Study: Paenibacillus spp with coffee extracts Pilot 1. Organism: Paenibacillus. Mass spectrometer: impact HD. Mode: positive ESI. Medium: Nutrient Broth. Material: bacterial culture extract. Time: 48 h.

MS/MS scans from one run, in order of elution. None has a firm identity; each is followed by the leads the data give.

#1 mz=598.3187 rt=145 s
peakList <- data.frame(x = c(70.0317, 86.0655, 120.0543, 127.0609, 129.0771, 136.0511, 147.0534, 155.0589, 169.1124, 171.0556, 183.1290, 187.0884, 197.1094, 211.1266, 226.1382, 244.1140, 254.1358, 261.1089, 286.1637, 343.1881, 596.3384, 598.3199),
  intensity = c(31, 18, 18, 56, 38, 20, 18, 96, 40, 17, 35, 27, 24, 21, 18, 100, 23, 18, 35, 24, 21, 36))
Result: Unknown.

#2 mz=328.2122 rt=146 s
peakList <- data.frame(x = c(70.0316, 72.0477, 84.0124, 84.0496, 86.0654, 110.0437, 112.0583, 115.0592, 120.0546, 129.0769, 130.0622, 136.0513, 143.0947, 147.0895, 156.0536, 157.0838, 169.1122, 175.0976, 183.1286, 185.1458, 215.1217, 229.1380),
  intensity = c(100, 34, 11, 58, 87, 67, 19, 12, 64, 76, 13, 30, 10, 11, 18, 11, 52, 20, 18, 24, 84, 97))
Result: Unknown.

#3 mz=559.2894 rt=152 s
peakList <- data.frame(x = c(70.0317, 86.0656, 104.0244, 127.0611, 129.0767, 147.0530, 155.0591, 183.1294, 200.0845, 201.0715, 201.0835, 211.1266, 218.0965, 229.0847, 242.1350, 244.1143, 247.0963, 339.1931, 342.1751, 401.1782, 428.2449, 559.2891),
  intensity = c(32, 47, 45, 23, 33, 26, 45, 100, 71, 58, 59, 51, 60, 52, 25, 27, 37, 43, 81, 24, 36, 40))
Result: No annotation.

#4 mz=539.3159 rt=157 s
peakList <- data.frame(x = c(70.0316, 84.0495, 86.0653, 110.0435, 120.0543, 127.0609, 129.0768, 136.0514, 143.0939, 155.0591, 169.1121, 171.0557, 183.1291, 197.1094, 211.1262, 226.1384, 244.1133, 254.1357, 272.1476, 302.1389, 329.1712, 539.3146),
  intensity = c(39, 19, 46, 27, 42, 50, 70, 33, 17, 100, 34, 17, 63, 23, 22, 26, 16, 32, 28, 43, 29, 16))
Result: Unknown.

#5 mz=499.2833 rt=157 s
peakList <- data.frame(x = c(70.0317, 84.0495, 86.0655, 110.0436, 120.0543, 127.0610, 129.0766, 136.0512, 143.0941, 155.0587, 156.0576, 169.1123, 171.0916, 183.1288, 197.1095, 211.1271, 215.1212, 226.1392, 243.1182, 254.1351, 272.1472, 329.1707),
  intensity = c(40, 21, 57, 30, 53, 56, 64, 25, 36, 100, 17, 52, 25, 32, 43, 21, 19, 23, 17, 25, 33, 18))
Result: By mass alone: 171.0916 C11H11N2+.

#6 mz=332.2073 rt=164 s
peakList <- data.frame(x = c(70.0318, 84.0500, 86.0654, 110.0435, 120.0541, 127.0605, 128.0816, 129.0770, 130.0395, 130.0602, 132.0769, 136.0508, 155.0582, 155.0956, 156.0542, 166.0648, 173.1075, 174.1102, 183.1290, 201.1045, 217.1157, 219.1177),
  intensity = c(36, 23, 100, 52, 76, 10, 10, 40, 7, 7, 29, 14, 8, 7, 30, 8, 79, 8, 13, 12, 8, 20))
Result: By mass alone: 173.1075 C11H13N2+, 130.0395 C7H4N3+, 128.0816 C5H10N3O+.

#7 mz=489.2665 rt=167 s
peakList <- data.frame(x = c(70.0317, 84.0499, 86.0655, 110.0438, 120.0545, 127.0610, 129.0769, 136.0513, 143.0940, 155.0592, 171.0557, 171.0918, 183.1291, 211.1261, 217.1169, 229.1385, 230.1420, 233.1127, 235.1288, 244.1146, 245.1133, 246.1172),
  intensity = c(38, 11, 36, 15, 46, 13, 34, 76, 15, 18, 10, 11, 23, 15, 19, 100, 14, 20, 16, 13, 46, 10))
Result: By mass alone: 171.0918 C11H11N2+.

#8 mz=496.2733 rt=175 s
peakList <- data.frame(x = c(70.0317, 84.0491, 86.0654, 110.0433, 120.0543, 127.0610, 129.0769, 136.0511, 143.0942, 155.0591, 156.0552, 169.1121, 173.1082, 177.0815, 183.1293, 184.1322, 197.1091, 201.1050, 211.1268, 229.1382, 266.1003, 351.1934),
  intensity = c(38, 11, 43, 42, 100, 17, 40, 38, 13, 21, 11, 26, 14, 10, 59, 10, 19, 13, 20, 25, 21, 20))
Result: By mass alone: 156.0552 C9H6N3+.

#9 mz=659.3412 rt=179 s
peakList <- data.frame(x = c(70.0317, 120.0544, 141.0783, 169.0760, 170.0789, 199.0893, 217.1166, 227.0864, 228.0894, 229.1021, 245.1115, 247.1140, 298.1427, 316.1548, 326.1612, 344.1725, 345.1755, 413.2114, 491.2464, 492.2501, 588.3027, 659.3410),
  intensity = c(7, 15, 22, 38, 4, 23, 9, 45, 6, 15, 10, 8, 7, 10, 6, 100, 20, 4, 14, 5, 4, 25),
  assignment = c(NA, NA, NA, "C11H9N2+", NA, NA, NA, NA, NA, NA, "C8H15N5O4+•", "C7H15N6O4+", "C18H20NO3+", NA, NA, "C17H22N5O3+", NA, NA, "C19H35N6O9+", NA, NA, "C32H47N6O9+ precursor"))
Result: Ion formula probably C32H47N6O9+. The call may need more than this one scan.
Candidates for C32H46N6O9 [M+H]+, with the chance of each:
- CC(N)C(=O)N1CCCC1C(=O)NC(Cc1ccccc1)C(=O)N1CCCC1C(=O)NC(CCC(=O)O)C(=O)NC(C(=O)O)C(C)C (in silico): 13%
- other: 87%

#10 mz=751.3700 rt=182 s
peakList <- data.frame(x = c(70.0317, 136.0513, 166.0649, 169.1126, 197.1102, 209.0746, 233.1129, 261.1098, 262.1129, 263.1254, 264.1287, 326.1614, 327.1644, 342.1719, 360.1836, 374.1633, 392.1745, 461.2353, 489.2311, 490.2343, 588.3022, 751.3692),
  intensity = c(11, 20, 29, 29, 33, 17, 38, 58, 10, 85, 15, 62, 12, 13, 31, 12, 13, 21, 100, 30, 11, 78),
  assignment = c(NA, NA, "C12H8N+", NA, NA, NA, "C9H17N2O5+", "C11H13N6O2+", NA, "C11H15N6O2+", NA, NA, NA, "C21H20N5+", NA, NA, NA, "C18H33N6O8+", "C19H33N6O9+", NA, "C29H42N5O8+", "C38H51N6O10+ precursor"))
Result: Ion formula probably C38H51N6O10+. The call may need more than this one scan.
Candidates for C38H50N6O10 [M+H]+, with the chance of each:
- CC(C)C(NC(=O)C1CCCN1C(=O)C(N)Cc1ccc(O)cc1)C(=O)NC(CCC(=O)O)C(=O)N1CCCC1C(=O)NC(Cc1ccccc1)C(=O)O: 42%
- other: 58%

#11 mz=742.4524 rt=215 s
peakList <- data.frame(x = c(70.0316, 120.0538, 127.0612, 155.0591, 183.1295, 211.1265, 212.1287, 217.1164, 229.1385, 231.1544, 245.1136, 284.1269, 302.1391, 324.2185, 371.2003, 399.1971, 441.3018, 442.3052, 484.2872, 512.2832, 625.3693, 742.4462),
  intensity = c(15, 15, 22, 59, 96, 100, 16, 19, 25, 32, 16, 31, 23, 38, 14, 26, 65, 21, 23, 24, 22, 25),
  assignment = c(NA, NA, "C4H7N4O+", NA, NA, NA, NA, NA, NA, NA, NA, NA, NA, NA, "C26H27O2+", NA, NA, NA, "C21H38N7O6+", "C22H38N7O7+", "C33H49N6O6+", "C38H60N7O8+ precursor"))
Result: Ion formula probably C38H60N7O8+. The call may need more than this one scan.
Candidates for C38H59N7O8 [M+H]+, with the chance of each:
- CCC(C)C(NC(=O)C(NC(=O)C1CCCN1C(=O)C(Cc1ccccc1)NC(=O)C1CCCN1C(=O)CN)C(C)CC)C(=O)NC(C(=O)O)C(C)C: 11%
- CCC(C)C(NC(=O)C1CCCN1C(=O)C(Cc1ccccc1)NC(=O)C1CCCN1C(=O)CN)C(=O)NC(CC(C)C)C(=O)NC(C(=O)O)C(C)C: 6%
- other: 83%

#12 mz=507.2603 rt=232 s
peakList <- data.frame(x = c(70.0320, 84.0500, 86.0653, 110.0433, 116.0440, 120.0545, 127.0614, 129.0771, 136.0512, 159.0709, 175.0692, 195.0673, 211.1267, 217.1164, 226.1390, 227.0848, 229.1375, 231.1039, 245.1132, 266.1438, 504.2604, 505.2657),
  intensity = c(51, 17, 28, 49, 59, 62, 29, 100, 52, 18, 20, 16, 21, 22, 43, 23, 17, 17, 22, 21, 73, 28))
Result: Not annotated.

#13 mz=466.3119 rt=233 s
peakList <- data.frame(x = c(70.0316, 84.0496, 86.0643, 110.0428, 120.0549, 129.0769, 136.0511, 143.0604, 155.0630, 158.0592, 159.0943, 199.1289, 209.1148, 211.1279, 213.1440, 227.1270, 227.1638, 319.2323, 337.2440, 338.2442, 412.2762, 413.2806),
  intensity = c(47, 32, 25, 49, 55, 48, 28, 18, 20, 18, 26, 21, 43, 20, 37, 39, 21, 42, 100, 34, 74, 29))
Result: By mass alone: 143.0604 C9H7N2+.

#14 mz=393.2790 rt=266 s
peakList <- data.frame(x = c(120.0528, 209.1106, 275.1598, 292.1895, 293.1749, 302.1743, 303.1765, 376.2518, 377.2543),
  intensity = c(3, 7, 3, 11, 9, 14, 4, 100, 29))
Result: Losses from the precursor: NH3 to 376.2518. Formula candidates: C19H41N2O4S+ (42% of fragment height). Assuming C19H41N2O4S+: fragments: 376.2518 C19H38NO4S+, 209.1106 C11H17N2S+.

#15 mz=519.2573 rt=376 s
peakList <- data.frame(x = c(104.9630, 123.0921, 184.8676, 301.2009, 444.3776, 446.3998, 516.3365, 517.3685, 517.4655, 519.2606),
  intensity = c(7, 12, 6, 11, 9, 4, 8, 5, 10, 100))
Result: Ion formula probably C27H34F3N4O3+. A better scan would help confirm this.

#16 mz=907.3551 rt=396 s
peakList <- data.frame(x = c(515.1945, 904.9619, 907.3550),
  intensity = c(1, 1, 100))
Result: Ion formula probably C42H60NaO20+. A better scan would help confirm this.

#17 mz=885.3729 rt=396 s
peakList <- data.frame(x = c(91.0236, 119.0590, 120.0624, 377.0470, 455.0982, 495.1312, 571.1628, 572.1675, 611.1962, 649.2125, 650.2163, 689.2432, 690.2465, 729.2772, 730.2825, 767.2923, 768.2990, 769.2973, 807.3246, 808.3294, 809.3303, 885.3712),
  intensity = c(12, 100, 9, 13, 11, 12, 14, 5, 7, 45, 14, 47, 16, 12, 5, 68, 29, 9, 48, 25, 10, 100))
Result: Ion formula probably C42H61O20+. This ion alone may not settle the call.

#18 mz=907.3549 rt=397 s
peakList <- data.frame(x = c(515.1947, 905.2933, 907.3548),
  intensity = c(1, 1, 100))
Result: Ion formula probably C42H60NaO20+. A better scan would help confirm this.

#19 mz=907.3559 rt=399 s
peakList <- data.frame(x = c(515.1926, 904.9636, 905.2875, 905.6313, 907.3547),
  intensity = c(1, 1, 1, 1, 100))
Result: Ion formula probably C42H60NaO20+. A better scan would help confirm this.

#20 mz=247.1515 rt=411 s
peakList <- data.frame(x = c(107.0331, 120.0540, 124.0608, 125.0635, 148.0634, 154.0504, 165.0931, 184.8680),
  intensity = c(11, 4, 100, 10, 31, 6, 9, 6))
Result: By mass alone: 107.0331 C3H7O4+.

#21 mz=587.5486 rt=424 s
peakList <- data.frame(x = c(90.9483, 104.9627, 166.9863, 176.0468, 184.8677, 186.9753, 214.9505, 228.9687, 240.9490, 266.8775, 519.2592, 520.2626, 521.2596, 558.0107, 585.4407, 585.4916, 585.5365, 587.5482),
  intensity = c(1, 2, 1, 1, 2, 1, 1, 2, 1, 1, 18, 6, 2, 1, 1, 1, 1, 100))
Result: Reads as inorganic or metal-containing ion. A better scan would help confirm this.

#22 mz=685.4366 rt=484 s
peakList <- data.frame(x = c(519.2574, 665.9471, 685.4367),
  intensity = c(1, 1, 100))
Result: Ion formula probably C42H63NaO4P+. This ion alone may not settle the call.
